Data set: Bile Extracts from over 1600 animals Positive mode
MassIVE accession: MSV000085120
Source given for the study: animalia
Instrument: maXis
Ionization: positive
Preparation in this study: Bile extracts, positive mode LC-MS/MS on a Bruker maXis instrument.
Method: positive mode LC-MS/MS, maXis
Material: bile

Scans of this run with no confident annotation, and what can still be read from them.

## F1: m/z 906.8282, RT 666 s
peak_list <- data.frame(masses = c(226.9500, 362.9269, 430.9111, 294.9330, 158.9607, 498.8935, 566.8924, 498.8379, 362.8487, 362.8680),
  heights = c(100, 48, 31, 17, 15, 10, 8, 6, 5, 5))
Probably not a sample metabolite as such: salt cluster ion, C13H13O26Na14+.

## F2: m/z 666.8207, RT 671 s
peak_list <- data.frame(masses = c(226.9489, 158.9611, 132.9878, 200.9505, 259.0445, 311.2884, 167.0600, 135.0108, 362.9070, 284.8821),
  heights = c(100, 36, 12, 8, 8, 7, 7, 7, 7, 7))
Likely inorganic or metal-containing ion.

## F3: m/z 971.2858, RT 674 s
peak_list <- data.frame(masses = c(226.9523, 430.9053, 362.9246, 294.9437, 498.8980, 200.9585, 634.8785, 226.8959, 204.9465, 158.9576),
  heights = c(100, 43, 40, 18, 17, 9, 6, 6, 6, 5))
Likely siloxane background ion. A better scan would help confirm this.

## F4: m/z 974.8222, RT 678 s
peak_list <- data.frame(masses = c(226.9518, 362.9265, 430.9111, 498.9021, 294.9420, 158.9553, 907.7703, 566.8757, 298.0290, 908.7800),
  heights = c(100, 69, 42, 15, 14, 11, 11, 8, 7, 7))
Ion formula probably C63H108NO6+. A better scan would help confirm this. Much of the strong signal is not assigned to this ion.

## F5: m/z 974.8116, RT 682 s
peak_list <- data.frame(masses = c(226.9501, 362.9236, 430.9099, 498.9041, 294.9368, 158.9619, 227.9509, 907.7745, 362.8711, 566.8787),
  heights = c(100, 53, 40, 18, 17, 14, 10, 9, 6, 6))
Ion formula probably C63H108NO6+. A better scan would help confirm this. Much of the strong signal is not assigned to this ion.

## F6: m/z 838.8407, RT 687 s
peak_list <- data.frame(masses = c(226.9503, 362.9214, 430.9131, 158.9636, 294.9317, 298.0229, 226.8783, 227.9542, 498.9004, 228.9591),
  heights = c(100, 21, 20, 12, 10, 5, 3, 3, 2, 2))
Probably not a sample metabolite as such: salt cluster ion, C12H8O20F6Na11+.

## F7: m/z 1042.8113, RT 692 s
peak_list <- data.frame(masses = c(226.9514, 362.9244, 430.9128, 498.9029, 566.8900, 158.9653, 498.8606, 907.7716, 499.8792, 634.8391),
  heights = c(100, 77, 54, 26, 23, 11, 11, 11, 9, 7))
Probably not a sample metabolite as such: salt cluster ion, C15H11O26F6Na14+.

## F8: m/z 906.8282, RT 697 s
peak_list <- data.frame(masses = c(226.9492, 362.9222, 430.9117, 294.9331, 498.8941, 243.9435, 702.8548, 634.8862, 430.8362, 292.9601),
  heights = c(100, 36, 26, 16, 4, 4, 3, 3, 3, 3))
Probably not a sample metabolite as such: salt cluster ion, C13H13O26Na14+.
